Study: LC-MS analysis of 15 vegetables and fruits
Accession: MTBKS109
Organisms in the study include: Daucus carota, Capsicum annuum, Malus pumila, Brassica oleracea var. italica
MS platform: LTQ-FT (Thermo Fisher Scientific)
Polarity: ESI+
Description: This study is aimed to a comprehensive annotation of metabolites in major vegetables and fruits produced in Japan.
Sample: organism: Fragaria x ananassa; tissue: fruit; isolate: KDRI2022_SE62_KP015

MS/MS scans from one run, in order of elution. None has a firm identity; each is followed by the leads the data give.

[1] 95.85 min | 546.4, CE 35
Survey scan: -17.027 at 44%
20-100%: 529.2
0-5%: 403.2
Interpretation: Best ion formula, uncertain: C29H56NO8+. This spectrum alone may not be enough to confirm it.

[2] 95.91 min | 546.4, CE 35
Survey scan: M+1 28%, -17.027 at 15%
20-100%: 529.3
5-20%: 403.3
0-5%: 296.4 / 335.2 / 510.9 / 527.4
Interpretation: Best ion formula, uncertain: C29H56NO8+. This spectrum alone may not be enough to confirm it.

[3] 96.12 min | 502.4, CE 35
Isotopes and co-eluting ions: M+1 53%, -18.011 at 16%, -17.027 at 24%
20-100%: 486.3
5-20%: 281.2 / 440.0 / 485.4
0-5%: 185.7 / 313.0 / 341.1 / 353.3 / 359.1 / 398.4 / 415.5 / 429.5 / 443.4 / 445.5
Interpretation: Best ion formula, uncertain: C27H52NO7+. This spectrum alone may not be enough to confirm it.
